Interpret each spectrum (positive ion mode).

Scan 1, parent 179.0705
56.965,33
57.070,26
58.065,27
79.054,11 C6H7+
81.070,12 C6H9+
91.054,24 C7H7+
95.049,33 C6H7O+
97.991,13
105.070,41 C8H9+
107.049,18 C7H7O+
109.065,16 C7H9O+
119.049,77 C8H7O+
120.044,59
121.065,19 C8H9O+
124.028,22
133.065,64 C9H9O+
133.101,15
135.044,26 C8H7O2+
137.060,40 C8H9O2+
138.055,16
138.091,13
147.044,12 C9H7O2+
150.091,11
151.075,29 C9H11O2+
152.070,16
157.057,22
161.060,91 C10H9O2+
179.070,100 C10H11O3+ (precursor)
ID: Likely formula C10H10O3 ([M+H]+, ion C10H11O3+). Observed at 74 s.

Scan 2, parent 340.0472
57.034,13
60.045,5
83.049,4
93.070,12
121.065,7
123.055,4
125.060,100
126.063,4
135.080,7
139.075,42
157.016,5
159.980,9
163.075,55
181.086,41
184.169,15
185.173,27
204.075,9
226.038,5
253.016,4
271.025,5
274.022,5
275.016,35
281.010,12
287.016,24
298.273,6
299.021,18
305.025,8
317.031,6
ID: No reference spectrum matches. Formula: undetermined. Low-mass fragments fit 139.075 C8H11O2+, 135.080 C9H11O+, 125.060 C7H9O2+, 121.065 C8H9O+, 93.070 C7H9+, 57.034 C3H5O+. Observed at 75 s.

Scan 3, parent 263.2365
57.070,13 C4H9+
67.054,28 C5H7+
81.070,57 C6H9+
93.070,16 C7H9+
95.085,56 C7H11+
105.070,14 C8H9+
107.086,14 C8H11+
109.101,34 C8H13+
119.085,17 C9H11+
121.101,19 C9H13+
123.117,18 C9H15+
124.039,26
127.073,100
133.101,25 C10H13+
139.073,31
147.117,23 C11H15+
149.132,13 C11H17+
161.132,13 C12H17+
217.050,23
217.086,28
219.065,13
222.082,18
222.992,21
240.044,27
241.038,19
245.081,33
245.226,59 C18H29+
263.237,80 C18H31O+ (precursor)
ID: Composition C18H31O+; not identified further. Observed at 75 s.
Structure candidates for C18H30O [M+H]+, most likely first: 2,4,6-Tri-tert-butylphenol, CC(C)(C)c1cc(C(C)(C)C)c(O)c(C(C)(C)C)c1: 0.06; none of these: 0.94

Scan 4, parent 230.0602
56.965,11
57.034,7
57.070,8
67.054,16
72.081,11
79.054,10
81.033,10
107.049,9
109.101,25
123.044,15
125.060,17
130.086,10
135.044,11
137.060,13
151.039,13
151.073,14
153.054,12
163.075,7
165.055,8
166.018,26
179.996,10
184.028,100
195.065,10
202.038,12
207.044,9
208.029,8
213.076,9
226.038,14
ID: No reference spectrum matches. Formula: undetermined. Low-mass fragments fit 153.054 C8H9O3+, 137.060 C8H9O2+, 130.086 C6H12NO2+, 125.060 C7H9O2+, 123.044 C7H7O2+, 107.049 C7H7O+, 81.033 C5H5O+, 79.054 C6H7+, 72.081 C4H10N+, 67.054 C5H7+, 57.070 C4H9+, 57.034 C3H5O+. Observed at 76 s.

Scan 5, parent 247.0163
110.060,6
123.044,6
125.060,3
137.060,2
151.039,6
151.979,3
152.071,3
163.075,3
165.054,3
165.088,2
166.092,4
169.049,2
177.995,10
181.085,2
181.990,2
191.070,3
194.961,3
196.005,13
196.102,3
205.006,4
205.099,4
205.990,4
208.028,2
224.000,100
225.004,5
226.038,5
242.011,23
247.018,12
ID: Reads as metal adduct ion. Observed at 76 s.

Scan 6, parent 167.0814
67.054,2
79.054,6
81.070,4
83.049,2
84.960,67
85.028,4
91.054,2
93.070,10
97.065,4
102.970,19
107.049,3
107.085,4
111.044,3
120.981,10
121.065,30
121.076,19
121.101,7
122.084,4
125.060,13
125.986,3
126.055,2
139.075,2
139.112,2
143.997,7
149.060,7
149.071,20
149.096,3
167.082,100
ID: Likely formula C8H10N2O2 ([M+H]+, ion C8H11N2O2+). Observed at 77 s.

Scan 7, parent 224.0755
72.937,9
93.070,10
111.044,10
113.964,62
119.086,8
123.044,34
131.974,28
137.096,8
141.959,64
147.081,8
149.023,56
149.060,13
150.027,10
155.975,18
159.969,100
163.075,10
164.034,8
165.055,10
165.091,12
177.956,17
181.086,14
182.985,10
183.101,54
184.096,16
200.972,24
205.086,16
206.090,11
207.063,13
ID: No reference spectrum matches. Formula: undetermined. Low-mass fragments fit 165.091 C10H13O2+, 137.096 C9H13O+, 123.044 C7H7O2+, 119.086 C9H11+, 111.044 C6H7O2+, 93.070 C7H9+. Observed at 77 s.

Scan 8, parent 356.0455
55.935,6
81.070,5 C6H9+
121.064,4 C8H9O+
125.060,7 C7H9O2+
134.061,8 C8H8NO+
136.088,7
162.067,5
163.075,7 C10H11O2+
164.082,4
167.973,9
181.085,4
185.984,6
199.096,4 C10H15O4+
204.981,7 C8H7Cl2O2+
222.992,100 C8H9Cl2O3+
224.000,18
239.971,4
241.003,55 C8H11Cl2O4+
242.008,5
246.007,4
269.059,4
296.023,6 C14H12Cl2NO2+
314.034,4
316.024,13
334.033,4
338.034,53 C16H14Cl2NO3+
339.041,15
356.045,41 C16H16Cl2NO4+ (precursor)
ID: Best ion formula, uncertain: C16H16Cl2NO4+. Observed at 78 s.

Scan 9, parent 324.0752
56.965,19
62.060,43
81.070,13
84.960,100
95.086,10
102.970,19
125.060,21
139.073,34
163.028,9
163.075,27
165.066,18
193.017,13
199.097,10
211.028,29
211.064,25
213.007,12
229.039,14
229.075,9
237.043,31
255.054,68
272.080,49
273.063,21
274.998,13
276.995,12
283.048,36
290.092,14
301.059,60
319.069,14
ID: Reads as calcium adduct ion (CaC13H18NO6+). Observed at 78 s.

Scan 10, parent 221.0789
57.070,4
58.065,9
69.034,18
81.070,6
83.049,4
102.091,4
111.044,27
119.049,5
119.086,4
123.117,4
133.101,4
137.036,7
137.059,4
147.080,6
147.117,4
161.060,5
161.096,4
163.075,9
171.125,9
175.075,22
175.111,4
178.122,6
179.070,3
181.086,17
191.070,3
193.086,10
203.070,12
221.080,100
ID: Possibly a dimer of the ion at 111.044. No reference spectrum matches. Formula: undetermined. Neutral losses: C2H2O to 179.070. Low-mass fragments fit 161.096 C11H13O+, 133.101 C10H13+, 119.086 C9H11+, 111.044 C6H7O2+, 102.091 C5H12NO+, 83.049 C5H7O+, 81.070 C6H9+, 69.034 C4H5O+, 58.065 C3H8N+, 57.070 C4H9+. Observed at 78 s.

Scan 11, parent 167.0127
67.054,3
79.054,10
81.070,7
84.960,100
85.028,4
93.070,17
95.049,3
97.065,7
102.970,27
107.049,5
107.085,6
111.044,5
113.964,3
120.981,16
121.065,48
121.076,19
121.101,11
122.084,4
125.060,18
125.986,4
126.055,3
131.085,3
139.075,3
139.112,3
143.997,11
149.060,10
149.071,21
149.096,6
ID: Reads as inorganic or metal-containing ion. A better scan would help confirm this. Observed at 79 s.

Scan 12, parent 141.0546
67.054,8 C5H7+
71.049,1 C4H7O+
72.937,2
74.096,1
81.033,1
81.057,1
81.070,2
83.049,1
85.065,1
90.948,1
93.034,1
95.049,11 C6H7O+
95.085,3
97.065,1 C6H9O+
99.044,1
100.039,1
111.044,2 C6H7O2+
113.060,1 C6H9O2+
113.964,3
115.039,1
116.966,4
117.966,1
118.962,1
123.044,26 C7H7O2+
123.080,2
124.047,1
131.974,2
141.055,100 C7H9O3+ (precursor)
ID: Likely formula C7H8O3 ([M+H]+, ion C7H9O3+). Observed at 81 s.

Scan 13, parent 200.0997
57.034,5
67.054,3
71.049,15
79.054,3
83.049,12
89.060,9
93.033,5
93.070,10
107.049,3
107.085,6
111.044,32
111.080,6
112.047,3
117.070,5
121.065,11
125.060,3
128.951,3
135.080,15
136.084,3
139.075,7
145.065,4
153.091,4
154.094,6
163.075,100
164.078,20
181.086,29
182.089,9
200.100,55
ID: Likely formula C10H14O4 ([M+H]+, ion C10H15O4+). What was isolated is the M+1 isotope of that ion. Observed at 81 s.

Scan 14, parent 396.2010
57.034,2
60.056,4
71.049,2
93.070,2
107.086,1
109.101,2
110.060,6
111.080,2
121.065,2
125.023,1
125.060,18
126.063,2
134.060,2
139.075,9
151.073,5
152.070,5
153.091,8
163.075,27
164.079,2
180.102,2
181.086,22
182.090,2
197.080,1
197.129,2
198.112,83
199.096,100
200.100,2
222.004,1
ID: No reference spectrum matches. Formula: undetermined. Low-mass fragments fit 139.075 C8H11O2+, 125.060 C7H9O2+, 110.060 C6H8NO+. Observed at 82 s.

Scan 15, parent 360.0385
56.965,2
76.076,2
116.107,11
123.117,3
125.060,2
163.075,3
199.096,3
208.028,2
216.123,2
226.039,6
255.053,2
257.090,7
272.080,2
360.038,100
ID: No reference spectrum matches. Formula: undetermined. Low-mass fragments fit 125.060 C7H9O2+, 123.117 C9H15+, 116.107 C6H14NO+, 76.076 C3H10NO+. Observed at 84 s.

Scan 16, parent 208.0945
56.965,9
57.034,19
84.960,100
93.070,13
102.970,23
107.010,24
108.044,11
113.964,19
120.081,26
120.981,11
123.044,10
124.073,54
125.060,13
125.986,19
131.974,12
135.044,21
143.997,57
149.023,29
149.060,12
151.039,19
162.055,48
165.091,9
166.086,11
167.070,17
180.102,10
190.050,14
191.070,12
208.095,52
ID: Composition C9H15NNaO3+; not identified further. Another ion of the same compound would help confirm this. Observed at 85 s.

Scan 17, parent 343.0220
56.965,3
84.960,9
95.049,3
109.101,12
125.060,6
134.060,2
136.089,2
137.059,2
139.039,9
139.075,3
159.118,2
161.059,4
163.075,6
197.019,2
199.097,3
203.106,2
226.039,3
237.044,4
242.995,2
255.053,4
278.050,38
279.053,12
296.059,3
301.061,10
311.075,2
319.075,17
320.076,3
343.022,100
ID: Reads as calcium adduct ion (CaC8H16N2O8Cl+). Observed at 85 s.

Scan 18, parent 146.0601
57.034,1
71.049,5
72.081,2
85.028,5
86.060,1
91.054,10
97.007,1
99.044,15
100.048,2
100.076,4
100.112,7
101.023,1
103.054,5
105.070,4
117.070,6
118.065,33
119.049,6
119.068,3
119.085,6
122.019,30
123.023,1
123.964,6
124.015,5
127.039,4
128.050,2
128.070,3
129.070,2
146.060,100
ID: Best ion formula, uncertain: C9H8NO+. Observed at 85 s.

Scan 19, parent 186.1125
57.070,100 C4H9+
67.054,14 C5H7+
79.054,11 C6H7+
81.070,55 C6H9+
82.073,6
85.028,51 C4H5O2+
85.065,12 C5H9O+
93.070,16 C7H9+
95.086,8 C7H11+
97.065,6 C6H9O+
102.055,86 C4H8NO2+
102.091,99 C5H12NO+
107.086,5 C8H11+
121.065,6 C8H9O+
121.101,47
122.105,10
123.080,11 C8H11O+
123.117,17
125.060,10 C7H9O2+
126.063,5
139.075,4 C8H11O2+
139.112,6
140.080,6
149.096,11
167.070,5
167.107,27
168.075,4
168.111,7
ID: Likely formula C9H15NO3 ([M+H]+, ion C9H16NO3+). Observed at 86 s.
Structure candidates for C9H15NO3 [M+H]+, most likely first: CC(=O)CC(=O)NC(=O)CC(C)C (in silico): 0.07; 2-methyl-N-(3-oxobutanoyl)butanamide, CCC(C)C(=O)NC(=O)CC(C)=O: 0.06; N-(3-oxobutanoyl)pentanamide, CCCCC(=O)NC(=O)CC(C)=O: 0.04; none of these: 0.83

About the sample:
Sample origin: Alternaria
Instrument: Q Exactive
Preparation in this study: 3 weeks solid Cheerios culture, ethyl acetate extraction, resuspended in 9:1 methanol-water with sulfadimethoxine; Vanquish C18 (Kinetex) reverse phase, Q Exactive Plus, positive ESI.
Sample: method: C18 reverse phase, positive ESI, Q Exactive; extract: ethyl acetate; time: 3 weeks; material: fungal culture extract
Data set: Chemical and Genetic Fungal Diversity
Accession: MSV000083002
